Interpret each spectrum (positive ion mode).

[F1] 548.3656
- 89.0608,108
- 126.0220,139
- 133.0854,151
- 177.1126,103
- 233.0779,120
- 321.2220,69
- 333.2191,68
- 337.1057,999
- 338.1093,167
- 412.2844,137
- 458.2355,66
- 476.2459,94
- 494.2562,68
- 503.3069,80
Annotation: Ion formula probably C24H54NO12+. A better scan would help confirm this. Some main peaks are unassigned, so the spectrum may be mixed. Eluted at 195 s.

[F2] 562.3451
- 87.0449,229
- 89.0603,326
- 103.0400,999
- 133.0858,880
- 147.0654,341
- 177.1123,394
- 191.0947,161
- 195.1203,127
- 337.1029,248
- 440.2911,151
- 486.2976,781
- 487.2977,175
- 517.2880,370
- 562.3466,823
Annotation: Ion formula probably C24H52NO13+. Estimated probability 0.52. Eluted at 196 s.
Peak assignments: 87.0449: C4H7O2+ | 89.0603: C4H9O2+ | 103.0400: C4H7O3+ | 133.0858: C6H13O3+ | 147.0654: C6H11O4+ | 177.1123: C8H17O4+ | 517.2880: C22H45O13+ | 562.3466: precursor

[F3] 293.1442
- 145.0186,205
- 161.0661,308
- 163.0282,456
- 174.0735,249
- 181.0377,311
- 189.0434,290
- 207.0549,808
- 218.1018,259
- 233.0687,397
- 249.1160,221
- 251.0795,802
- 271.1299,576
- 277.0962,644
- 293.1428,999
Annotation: Reads as calcium adduct ion (CaC15H25O3+). Estimated probability 0.55. Eluted at 200 s.

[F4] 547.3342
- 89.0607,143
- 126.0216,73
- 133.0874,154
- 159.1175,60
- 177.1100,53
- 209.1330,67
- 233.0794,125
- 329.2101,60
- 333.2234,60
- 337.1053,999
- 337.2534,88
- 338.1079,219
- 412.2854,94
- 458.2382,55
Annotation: Ion formula C24H51O13+; adduct and structure open. A better scan would help confirm this. Some main peaks are unassigned, so the spectrum may be mixed. Eluted at 202 s.

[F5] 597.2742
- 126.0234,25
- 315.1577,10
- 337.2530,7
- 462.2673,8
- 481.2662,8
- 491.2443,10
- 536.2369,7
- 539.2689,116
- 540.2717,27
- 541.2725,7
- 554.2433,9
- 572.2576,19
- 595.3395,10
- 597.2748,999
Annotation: Ion formula probably C26H45O15+. A better scan would help confirm this. Estimated probability 0.63. Eluted at 203 s.
Peak assignments: 315.1577: C19H23O4+ | 337.2530: C24H33O+ | 481.2662: C22H41O11+ | 539.2689: C24H43O13+ | 597.2748: precursor

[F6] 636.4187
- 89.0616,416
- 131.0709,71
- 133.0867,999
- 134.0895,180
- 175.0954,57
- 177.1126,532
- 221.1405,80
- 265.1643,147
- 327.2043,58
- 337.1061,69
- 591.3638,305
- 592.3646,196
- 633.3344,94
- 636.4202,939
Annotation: Ion C28H62NO14+, likely [M+NH4]+ of C28H58O14; structure open. Estimated probability 0.73. Eluted at 205 s.
Peak assignments: 131.0709: C6H11O3+ | 133.0867: C6H13O3+ | 177.1126: C8H17O4+ | 221.1405: C10H21O5+ | 265.1643: C12H25O6+ | 327.2043: C14H31O8+ | 591.3638: C26H55O14+ | 636.4202: precursor
Ranked candidates for C28H58O14 [M+NH4]+: 44% CCOCCOCCOCCOCCOCCOCCOCCOCCOCCOCCOCCOCCOCCO | 56% other

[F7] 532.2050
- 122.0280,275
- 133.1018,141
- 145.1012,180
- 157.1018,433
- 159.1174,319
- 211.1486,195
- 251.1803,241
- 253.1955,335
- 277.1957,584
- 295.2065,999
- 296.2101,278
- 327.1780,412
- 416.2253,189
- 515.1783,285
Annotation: Ion formula probably C24H38NO8S2+. Class: Steroids and steroid derivatives. Estimated probability 0.69. Eluted at 206 s.
Peak assignments: 122.0280: C3H8NO2S+ | 133.1018: C10H13+ | 145.1012: C11H13+ | 157.1018: C12H13+ | 159.1174: C12H15+ | 211.1486: C16H19+ | 251.1803: C19H23+ | 253.1955: C19H25+ | 277.1957: C21H25+ | 295.2065: C21H27O+ | 327.1780: C21H27OS+ | 515.1783: C24H35O8S2+

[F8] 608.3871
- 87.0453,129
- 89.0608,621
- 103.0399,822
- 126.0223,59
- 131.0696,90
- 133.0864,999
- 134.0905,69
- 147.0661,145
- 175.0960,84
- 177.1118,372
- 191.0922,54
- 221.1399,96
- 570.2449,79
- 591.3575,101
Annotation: Likely HO-PEG13-OH, OCCOCCOCCOCCOCCOCCOCCOCCOCCOCCOCCOCCOCCO (C26H54O14, [M+NH4]+). Class: Organooxygen compounds. Estimated probability 0.89. Eluted at 206 s.
Peak assignments: 87.0453: C4H7O2+ | 89.0608: C4H9O2+ (*CCOCCO) | 103.0399: C4H7O3+ | 131.0696: C6H11O3+ | 133.0864: C6H13O3+ (*CCOCCOCCO) | 147.0661: C6H11O4+ | 175.0960: C8H15O4+ | 177.1118: C8H17O4+ (*CCOCCOCCOCCO) | 191.0922: C8H15O5+ | 221.1399: C10H21O5+ (*CCOCCOCCOCCOCCO) | 591.3575: C26H55O14+
Ranked candidates for C26H54O14 [M+NH4]+: 89% HO-PEG13-OH, OCCOCCOCCOCCOCCOCCOCCOCCOCCOCCOCCOCCOCCO | 11% other

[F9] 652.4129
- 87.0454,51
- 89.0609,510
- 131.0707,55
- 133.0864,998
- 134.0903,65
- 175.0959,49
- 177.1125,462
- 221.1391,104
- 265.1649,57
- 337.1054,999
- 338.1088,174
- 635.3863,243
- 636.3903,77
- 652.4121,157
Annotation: Ion formula C28H62NO15+; adduct and structure open. Class: Organooxygen compounds. Estimated probability 0.98. Eluted at 208 s.
Peak assignments: 87.0454: C4H7O2+ | 89.0609: C4H9O2+ | 131.0707: C6H11O3+ | 133.0864: C6H13O3+ | 175.0959: C8H15O4+ | 177.1125: C8H17O4+ | 221.1391: C10H21O5+ | 265.1649: C12H25O6+ | 635.3863: C28H59O15+ | 652.4121: precursor

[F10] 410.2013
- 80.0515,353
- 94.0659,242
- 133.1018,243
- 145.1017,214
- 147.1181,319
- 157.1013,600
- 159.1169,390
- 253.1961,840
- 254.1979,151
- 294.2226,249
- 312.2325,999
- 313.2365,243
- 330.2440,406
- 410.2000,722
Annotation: Mass differences fit SO3 to 330.2440. Fragments with one fitting formula: 147.1181 C11H15+, 145.1017 C11H13+, 133.1018 C10H13+, 94.0659 C6H8N+. Eluted at 209 s.

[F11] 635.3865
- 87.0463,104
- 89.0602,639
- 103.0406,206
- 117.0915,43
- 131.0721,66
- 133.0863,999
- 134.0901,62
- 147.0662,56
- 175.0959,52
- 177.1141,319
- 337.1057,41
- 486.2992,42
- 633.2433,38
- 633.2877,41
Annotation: Likely HO-PEG14-OH, OCCOCCOCCOCCOCCOCCOCCOCCOCCOCCOCCOCCOCCOCCO (C28H58O15, [M+H]+). Class: Organooxygen compounds. Estimated probability 0.80. Eluted at 210 s.
Peak assignments: 89.0602: C4H9O2+ (*CCOCCO) | 103.0406: C4H7O3+ | 117.0915: C6H13O2+ | 133.0863: C6H13O3+ (*CCOCCOCCO) | 147.0662: C6H11O4+ | 175.0959: C8H15O4+ | 177.1141: C8H17O4+ (*CCOCCOCCOCCO)
Ranked candidates for C28H58O15 [M+H]+: 80% HO-PEG14-OH, OCCOCCOCCOCCOCCOCCOCCOCCOCCOCCOCCOCCOCCOCCO | 20% other

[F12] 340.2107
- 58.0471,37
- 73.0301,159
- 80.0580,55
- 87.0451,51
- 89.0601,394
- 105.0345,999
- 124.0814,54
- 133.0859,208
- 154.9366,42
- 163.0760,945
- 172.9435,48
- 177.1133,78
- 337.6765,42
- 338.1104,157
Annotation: Fragments with one fitting formula: 89.0601 C4H9O2+, 87.0451 C4H7O2+. Formula candidates: C18H30NO5+, score 0.15. Eluted at 212 s.

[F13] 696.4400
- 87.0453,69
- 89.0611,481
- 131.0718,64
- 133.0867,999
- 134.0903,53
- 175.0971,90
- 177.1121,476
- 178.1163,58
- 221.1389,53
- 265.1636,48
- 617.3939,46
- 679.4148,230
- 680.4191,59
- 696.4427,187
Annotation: Likely HO-PEG15-OH, OCCOCCOCCOCCOCCOCCOCCOCCOCCOCCOCCOCCOCCOCCOCCO (C30H62O16, [M+NH4]+). Class: Organooxygen compounds. Estimated probability 0.75. Eluted at 213 s.
Peak assignments: 87.0453: C4H7O2+ | 89.0611: C4H9O2+ (*CCOCCO) | 131.0718: C6H11O3+ | 133.0867: C6H13O3+ (*CCOCCOCCO) | 175.0971: C8H15O4+ | 177.1121: C8H17O4+ (*CCOCCOCCOCCO) | 221.1389: C10H21O5+ (*CCOCCOCCOCCOCCO) | 265.1636: C12H25O6+ (*CCOCCOCCOCCOCCOCCO) | 679.4148: C30H63O16+ | 696.4427: precursor
Ranked candidates for C30H62O16 [M+NH4]+: 75% HO-PEG15-OH, OCCOCCOCCOCCOCCOCCOCCOCCOCCOCCOCCOCCOCCOCCOCCO | 25% other

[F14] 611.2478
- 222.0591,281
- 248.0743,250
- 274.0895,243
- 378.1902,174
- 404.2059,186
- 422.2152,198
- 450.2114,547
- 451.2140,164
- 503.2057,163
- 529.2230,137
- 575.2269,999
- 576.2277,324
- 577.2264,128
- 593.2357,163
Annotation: Mass differences fit H2O to 593.2357, 2 H2O to 575.2269. Eluted at 214 s.

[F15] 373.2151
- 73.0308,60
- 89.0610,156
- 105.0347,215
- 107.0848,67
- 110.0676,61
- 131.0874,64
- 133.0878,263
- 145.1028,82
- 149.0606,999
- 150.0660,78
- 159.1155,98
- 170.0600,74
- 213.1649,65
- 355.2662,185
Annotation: Fragments with one fitting formula: 145.1028 C11H13+, 89.0610 C4H9O2+. Eluted at 217 s.

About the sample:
Organism or sample type: Homo sapiens
Mass spectrometer: maXis
Preparation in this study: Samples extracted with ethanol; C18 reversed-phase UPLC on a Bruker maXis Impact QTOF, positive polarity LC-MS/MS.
Method: C18 RP-UPLC maXis Impact positive mode
Clinical group: healthy late preterm infant
Material: feces
